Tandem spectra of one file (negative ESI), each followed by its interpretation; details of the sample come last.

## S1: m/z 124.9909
m/z 106.9807/0.89 [C2H3O3S- (H2O lost)]  122.9757/0.11  124.9914/1.00 [precursor]
Which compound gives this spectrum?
Ion C2H5O4S-, likely [M-H]- of C2H6O4S; structure open. (p = 0.98). tR 33 s.
Candidates for C2H6O4S [M-H]-, with the chance of each: Isethionic acid, O=S(=O)(O)CCO (50%) | 1-hydroxyethane-1-sulfonic acid, CC(O)S(=O)(=O)O (5%) | other (45%)

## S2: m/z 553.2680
m/z 225.0048/0.08 [C9H5O7-]  376.1192/0.05 [C16H24O8S-•]  553.2681/1.00 [precursor]
Which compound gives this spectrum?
Likely the lipid SQMG 16:1 (C25H46O11S, [M-H]-). A better scan would help confirm this. (p = 0.77). tR 404 s.

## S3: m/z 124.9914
m/z 106.9808/0.76 [C2H3O3S- (H2O lost)]  122.9747/0.08  124.9915/1.00 [precursor]
Which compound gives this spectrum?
Ion C2H5O4S-, likely [M-H]- of C2H6O4S; structure open. (p = 0.98). tR 25 s.
Candidates for C2H6O4S [M-H]-, with the chance of each: Isethionic acid, O=S(=O)(O)CCO (50%) | 1-hydroxyethane-1-sulfonic acid, CC(O)S(=O)(=O)O (5%) | other (45%)

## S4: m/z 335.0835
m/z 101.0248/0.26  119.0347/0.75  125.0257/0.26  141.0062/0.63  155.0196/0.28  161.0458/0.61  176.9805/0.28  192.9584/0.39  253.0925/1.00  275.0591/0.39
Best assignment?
Not annotated. The spectrum may be mixed. tR 35 s.

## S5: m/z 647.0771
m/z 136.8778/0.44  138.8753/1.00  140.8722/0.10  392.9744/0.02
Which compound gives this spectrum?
Reads as inorganic or metal-containing ion. (p = 0.80). tR 30 s.

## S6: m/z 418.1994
m/z 118.0405/0.15 [C6H4N3-]  148.0649/0.17 [C8H8N2O-•]  163.0888/0.61  190.0987/0.57 [C10H12N3O-]  220.1462/0.11 [C12H18N3O-]  310.1354/0.08  311.1337/0.08  418.1991/1.00 [precursor]
What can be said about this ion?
Ion formula probably C22H24N7O2-. A better scan would help confirm this. (p = 0.83). tR 327 s.
Candidates for C22H25N7O2 [M-H]-, with the chance of each: Cn1cc(-c2[nH]c3cc(NC(=O)C(N)C4CCCCC4)cc4c3c2C=NNC4=O)cn1 (24%) | Cc1n[nH]c(C)c1Cc1c(C(=O)N2CCC(c3ccnc4ccnn34)CC2)noc1C (3%) | other (73%)

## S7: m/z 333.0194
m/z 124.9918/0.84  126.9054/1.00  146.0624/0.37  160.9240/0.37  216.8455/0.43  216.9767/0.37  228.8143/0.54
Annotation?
Ion formula probably C9H18BrO8-. A better scan would help confirm this. Some main peaks are unassigned, so the spectrum may be mixed. tR 29 s.

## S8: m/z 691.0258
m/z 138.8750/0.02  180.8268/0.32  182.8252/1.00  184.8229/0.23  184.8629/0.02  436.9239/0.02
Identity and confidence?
Reads as inorganic or metal-containing ion. (p = 0.80). tR 30 s.

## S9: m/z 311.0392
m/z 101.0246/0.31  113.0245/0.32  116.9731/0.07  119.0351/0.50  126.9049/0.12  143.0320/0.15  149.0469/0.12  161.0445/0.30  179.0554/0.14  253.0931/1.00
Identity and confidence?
Unassigned. The spectrum may be mixed. tR 33 s.

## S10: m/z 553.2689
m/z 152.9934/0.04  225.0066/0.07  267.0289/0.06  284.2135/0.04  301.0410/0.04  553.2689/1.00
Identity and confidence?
Ion formula probably C25H45O11S-. tR 406 s.

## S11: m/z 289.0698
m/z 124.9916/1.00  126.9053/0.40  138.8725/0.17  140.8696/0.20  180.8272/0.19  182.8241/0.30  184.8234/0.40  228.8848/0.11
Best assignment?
Ion formula C9H18ClO8-; adduct and structure open. This ion alone may not settle the call. Some main peaks are unassigned, so the spectrum may be mixed. tR 27 s.

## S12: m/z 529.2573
m/z 152.9959/0.26 [C3H6O5P-]  163.0758/0.06 [C10H11O2-]  227.0299/0.11  257.2267/0.06 [C19H29-]  301.2175/1.00 [C20H29O2-]  302.2209/0.16  527.2523/0.28  529.2570/0.43
Annotation?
Likely the lipid LPG 20:5 (C26H43O9P, [M-H]-). (p = 0.89). tR 407 s.

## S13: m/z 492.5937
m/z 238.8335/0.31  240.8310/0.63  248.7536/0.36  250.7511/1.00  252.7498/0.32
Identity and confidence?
Reads as inorganic or metal-containing ion. (p = 0.80). tR 338 s.

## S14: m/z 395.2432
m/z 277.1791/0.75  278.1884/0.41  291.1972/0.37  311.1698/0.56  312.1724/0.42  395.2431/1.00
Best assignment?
Ion formula probably C22H35O6-. tR 410 s.

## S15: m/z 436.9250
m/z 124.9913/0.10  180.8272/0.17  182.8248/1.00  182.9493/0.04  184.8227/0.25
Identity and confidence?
Reads as inorganic or metal-containing ion. (p = 0.80). tR 28 s.

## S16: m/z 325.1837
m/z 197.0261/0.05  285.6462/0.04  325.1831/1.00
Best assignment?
Ion formula C18H29O3S-; adduct and structure open. A better scan would help confirm this. tR 414 s.

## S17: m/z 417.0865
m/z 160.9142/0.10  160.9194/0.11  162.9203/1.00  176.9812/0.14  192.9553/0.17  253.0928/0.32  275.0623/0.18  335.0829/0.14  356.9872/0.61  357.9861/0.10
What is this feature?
Reads as inorganic or metal-containing ion. A better scan would help confirm this. (p = 0.78). tR 33 s.

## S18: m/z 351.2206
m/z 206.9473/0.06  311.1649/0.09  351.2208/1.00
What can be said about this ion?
Ion formula C17H35O5S-; adduct and structure open. A better scan would help confirm this. tR 414 s.

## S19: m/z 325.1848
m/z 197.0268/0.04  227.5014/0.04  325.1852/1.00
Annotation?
Ion formula C18H29O3S-; adduct and structure open. A better scan would help confirm this. tR 413 s.

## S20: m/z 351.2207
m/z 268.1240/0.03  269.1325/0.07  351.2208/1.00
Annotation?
Ion formula probably C17H35O5S-. A better scan would help confirm this. tR 415 s.

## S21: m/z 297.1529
m/z 183.0117/0.23 [C8H7O3S-]  219.0851/0.07 [C13H15OS- (C3H10O2 lost)]  273.2410/0.07  297.1523/1.00 [precursor]
What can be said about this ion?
Ion C16H25O3S-, likely [M-H]- of C16H26O3S; structure open. (p = 0.71). tR 400 s.

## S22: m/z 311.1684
m/z 183.0114/0.14 [C8H7O3S-]  184.0144/0.02  239.0750/0.03 [C12H15O3S- (C5H12 lost)]  311.1678/1.00 [precursor]
What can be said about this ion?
[M-H]- of C17H28O3S; probably C11-LAS, CCCCCCC(CCCC)c1ccc(S(=O)(=O)O)cc1 or a near isomer. (p = 0.82). tR 414 s.
Candidates for C17H28O3S [M-H]-, with the chance of each: C11-LAS, CCCCCCC(CCCC)c1ccc(S(=O)(=O)O)cc1 (42%) | 4-undecylbenzenesulfonic acid, CCCCCCCCCCCc1ccc(S(=O)(=O)O)cc1 (12%) | 4-undecan-3-ylbenzenesulfonic acid, CCCCCCCCC(CC)c1ccc(S(=O)(=O)O)cc1 (11%) | 4-undecan-2-ylbenzenesulfonic acid, CCCCCCCCCC(C)c1ccc(S(=O)(=O)O)cc1 (7%) | other (28%)

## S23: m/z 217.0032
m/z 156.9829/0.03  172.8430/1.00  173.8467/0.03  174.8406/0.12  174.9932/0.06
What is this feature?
Reads as inorganic or metal-containing ion. (p = 0.80). tR 33 s.

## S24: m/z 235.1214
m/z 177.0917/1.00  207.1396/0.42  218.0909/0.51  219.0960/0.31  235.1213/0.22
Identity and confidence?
Ion formula probably C11H15N4O2-. A better scan would help confirm this. tR 376 s.

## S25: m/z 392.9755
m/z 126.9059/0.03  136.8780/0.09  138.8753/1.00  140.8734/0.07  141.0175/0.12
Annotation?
Reads as inorganic or metal-containing ion. (p = 0.80). tR 28 s.

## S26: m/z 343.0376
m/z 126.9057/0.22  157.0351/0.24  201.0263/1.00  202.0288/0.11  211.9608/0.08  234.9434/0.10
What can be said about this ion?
Unassigned. tR 37 s.

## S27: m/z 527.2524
m/z 134.9763/0.01 [C3H3O4S-]  164.9862/0.01 [C4H5O5S-]  225.0079/0.09 [C6H9O7S-]  299.0399/0.02  299.0458/0.02  319.1547/0.01  527.2521/1.00 [precursor]
What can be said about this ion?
A weak lead: SQMG 14:0, C23H44O11S, [M-H]-. (p = 0.55). tR 396 s.

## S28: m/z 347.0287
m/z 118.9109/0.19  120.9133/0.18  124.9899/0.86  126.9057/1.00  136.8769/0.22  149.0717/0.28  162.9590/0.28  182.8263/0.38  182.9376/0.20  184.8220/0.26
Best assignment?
Reads as inorganic or metal-containing ion. (p = 0.80). tR 29 s.

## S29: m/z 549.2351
m/z 299.0439/1.00 [C9H15O9S-]  300.0472/0.13  301.0442/0.03  339.0375/0.08 [C9H16NaO10S-]
What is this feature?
Likely the lipid SQMG 14:0 (C23H44O11S, [M+Na-2H]-). This ion alone may not settle the call. (p = 0.77). tR 396 s.

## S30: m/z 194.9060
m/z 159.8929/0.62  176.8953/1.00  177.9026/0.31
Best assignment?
Reads as inorganic or metal-containing ion. (p = 0.80). tR 8 s.

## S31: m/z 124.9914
m/z 106.9810/0.76 [C2H3O3S- (H2O lost)]  122.9752/0.15  124.9918/1.00 [precursor]
Identity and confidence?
Ion C2H5O4S-, likely [M-H]- of C2H6O4S; structure open. (p = 0.98). tR 24 s.
Candidates for C2H6O4S [M-H]-, with the chance of each: Isethionic acid, O=S(=O)(O)CCO (50%) | 1-hydroxyethane-1-sulfonic acid, CC(O)S(=O)(=O)O (5%) | other (45%)

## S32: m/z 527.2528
m/z 126.9058/0.12  225.0073/0.28 [C6H9O7S-]  527.2510/1.00 [precursor]
Which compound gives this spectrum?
A weak lead: SQMG 14:0, C23H44O11S, [M-H]-. A better scan would help confirm this. (p = 0.53). tR 390 s.

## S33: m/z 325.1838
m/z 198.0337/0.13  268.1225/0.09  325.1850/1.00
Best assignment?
Ion formula C18H29O3S-; adduct and structure open. A better scan would help confirm this. tR 412 s.

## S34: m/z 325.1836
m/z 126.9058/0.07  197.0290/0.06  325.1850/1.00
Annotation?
Ion formula C18H29O3S-; adduct and structure open. A better scan would help confirm this. tR 410 s.

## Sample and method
Source: Asparagopsis taxiformis
Mass spectrometer: Bruker timsTOF
Sampling year: 2023
Material: gametophyte thalli
Time: Spring
Run details: chromatography: Reversed phase; Phenomenex Kinetex C18 (50 x 2.1mm,1.7um); site: Shikmona; fractiontype: I'
Study: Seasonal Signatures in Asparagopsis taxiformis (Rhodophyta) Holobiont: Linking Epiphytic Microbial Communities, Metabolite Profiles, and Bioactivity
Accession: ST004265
